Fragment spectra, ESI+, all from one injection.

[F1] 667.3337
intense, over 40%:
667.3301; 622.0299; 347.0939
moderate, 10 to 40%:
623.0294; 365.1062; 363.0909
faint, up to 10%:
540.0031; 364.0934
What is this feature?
Ion C32H52NaO13+, likely [M+Na]+ of C32H52O13; structure open. Some main peaks are unassigned, so the spectrum may be mixed. It comes off at 5.6 min.

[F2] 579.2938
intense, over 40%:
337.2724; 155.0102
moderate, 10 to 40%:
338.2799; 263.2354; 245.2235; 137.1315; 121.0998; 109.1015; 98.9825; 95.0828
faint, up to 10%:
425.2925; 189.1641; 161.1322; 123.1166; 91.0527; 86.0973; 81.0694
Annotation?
Best ion formula, uncertain: C27H48O11P+. Estimated probability 0.80. It comes off at 6.7 min.
Annotated peaks: 337.2724 = C21H37O3+; 263.2354 = C18H31O+; 189.1641 = C14H21+; 161.1322 = C12H17+; 155.0102 = C3H8O5P+; 137.1315 = C10H17+; 123.1166 = C9H15+; 109.1015 = C8H13+; 81.0694 = C6H9+

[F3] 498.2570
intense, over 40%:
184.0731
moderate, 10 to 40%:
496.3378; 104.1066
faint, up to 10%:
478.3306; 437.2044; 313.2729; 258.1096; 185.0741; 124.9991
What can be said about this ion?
By mass alone: 104.1066 C5H14NO+. Possible markers: 104.1066 (choline). Candidate ion formulas, none certain: C25H37N3NaO6+ (65% of fragment height). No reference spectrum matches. It comes off at 7.0 min.

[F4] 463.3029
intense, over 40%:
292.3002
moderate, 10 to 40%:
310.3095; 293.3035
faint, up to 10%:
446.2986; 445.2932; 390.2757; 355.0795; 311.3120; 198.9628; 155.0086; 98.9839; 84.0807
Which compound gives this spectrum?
No formula scored well. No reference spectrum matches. It comes off at 7.3 min.

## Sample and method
Source given for the study: food metagenome
Mass spectrometer: maXis
Preparation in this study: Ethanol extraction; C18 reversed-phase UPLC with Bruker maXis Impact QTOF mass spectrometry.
Run details: extract: ethanol; material: food; method: C18 RP-UPLC, Bruker maXis Impact QTOF
Title: ONR - Human Diet - QTOF
Repository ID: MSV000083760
